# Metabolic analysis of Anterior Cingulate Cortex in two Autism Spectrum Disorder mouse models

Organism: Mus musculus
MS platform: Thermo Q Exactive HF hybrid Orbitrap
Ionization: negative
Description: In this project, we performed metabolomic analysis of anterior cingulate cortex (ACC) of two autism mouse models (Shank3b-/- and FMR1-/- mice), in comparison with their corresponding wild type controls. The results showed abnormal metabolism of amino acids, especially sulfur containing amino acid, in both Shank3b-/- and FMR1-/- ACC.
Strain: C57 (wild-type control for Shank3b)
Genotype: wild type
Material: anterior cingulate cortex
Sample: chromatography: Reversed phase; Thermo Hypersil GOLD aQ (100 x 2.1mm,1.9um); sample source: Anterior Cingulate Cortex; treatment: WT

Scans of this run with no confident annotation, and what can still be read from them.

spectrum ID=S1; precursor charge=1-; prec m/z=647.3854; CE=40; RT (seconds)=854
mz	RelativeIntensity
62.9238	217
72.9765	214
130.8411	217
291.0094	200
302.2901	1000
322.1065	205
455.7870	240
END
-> Candidate ion formulas, none certain: C27H60N4O9PS-, score 0.27.

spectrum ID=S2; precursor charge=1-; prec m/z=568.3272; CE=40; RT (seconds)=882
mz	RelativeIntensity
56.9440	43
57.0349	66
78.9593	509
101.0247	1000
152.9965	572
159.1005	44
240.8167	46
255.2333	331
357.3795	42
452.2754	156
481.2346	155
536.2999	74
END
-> Not annotated.

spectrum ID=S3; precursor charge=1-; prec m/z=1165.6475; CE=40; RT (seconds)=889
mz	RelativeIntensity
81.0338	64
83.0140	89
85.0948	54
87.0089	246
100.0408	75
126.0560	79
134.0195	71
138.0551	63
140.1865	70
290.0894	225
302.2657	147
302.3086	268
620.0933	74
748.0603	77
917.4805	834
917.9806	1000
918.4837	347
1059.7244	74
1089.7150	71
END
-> No annotation.

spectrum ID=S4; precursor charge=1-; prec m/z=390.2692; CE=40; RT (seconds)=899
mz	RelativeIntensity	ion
79.9577	271
80.9656	78	HO3S-
97.9661	9
100.8905	9
106.9813	102	C2H3O3S-
124.0081	54	C2H6NO3S-
390.2693	1000	C20H40NO4S- (precursor)
END
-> Tentatively Tau-C18:0, CCCCCCCCCCCCCCCCCC(=O)NCCS(=O)(=O)O or a related isomer (C20H41NO4S, [M-H]-). Class: Fatty Acyls.
Possible structures for C20H41NO4S [M-H]- (probability): 0.60 Tau-C18:0, CCCCCCCCCCCCCCCCCC(=O)NCCS(=O)(=O)O | 0.40 none of these

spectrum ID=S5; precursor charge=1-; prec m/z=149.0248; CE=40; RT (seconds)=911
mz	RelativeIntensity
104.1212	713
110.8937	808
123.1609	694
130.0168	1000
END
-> Composition C8H5O3-; not identified further. Much of the strong signal is not assigned to this ion.

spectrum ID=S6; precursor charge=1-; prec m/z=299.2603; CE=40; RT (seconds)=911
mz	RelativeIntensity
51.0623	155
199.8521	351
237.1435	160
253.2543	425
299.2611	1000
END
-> Composition C18H35O3-; not identified further.

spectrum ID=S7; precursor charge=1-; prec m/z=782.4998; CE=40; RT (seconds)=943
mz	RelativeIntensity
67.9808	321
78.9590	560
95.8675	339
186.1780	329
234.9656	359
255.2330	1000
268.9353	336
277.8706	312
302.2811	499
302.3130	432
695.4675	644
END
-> Ion formula probably C42H73NO10P-.

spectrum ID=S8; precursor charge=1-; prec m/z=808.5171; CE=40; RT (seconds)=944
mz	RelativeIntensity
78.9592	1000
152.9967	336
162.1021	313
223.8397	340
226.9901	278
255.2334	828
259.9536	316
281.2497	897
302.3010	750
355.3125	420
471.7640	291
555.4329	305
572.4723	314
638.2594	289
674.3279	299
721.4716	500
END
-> Ion formula probably C44H75NO10P-. This ion alone may not settle the call.

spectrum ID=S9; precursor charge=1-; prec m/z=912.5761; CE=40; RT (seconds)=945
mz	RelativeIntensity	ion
72.9316	147
78.9593	447	O3P-
101.1363	175
215.0359	149	C12H7O4-
302.3028	690
303.2340	1000	C20H31O2-
327.2340	372	C22H31O2-
620.0426	200
620.1770	154
621.5432	162	C46H69-
838.5273	450
852.5912	230
END
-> Probably PC 42:10, C50H80NO8P, as [M+CH3COO]-.

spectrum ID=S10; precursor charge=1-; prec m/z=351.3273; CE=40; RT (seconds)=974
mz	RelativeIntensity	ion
72.9293	53
302.2991	196	C22H38-•
333.0290	52
351.3277	1000	C23H43O2- (precursor)
END
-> Ion formula probably C23H43O2-.

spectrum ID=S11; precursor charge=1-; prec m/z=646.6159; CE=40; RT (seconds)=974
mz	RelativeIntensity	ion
208.1936	240
237.2232	218	C16H29O-
302.2834	302
390.3748	557	C26H48NO-
638.2114	209
646.6172	1000	C42H80NO3- (precursor)
END
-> Ion C42H80NO3-, likely [M-H]- of C42H81NO3; structure open. Class: Sphingolipids.

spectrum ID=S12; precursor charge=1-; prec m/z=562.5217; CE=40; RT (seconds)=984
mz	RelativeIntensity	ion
57.0347	45	C3H5O-
235.2072	196	C16H27O-
261.2234	123	C18H29O-
264.2338	54	C17H30NO-
265.2546	262	C18H33O-
281.2859	53	C19H37O-
282.2809	133	C18H36NO-
283.2651	116	C18H35O2-
302.2907	19
308.2964	801	C20H38NO-
309.2428	44
324.2915	83	C20H38NO2-
326.2705	18
514.5004	80	C35H64NO-
530.4944	63	C35H64NO2-
532.5101	124	C35H66NO2-
562.5216	1000	C36H68NO3- (precursor)
END
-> A weak lead: Cer 36:2;O2, C36H69NO3, [M-H]-.

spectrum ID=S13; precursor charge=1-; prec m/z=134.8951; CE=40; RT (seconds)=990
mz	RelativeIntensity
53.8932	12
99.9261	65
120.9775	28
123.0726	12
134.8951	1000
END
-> Likely inorganic or metal-containing ion.

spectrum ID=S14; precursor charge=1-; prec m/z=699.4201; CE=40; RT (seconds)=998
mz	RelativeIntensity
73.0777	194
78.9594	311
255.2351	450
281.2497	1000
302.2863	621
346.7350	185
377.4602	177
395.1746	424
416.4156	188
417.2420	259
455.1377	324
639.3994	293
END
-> Unassigned. The spectrum may be mixed.

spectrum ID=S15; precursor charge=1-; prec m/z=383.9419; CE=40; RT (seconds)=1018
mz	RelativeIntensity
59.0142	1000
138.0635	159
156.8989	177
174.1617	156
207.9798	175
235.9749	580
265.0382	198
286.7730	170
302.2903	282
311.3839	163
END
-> No annotation.
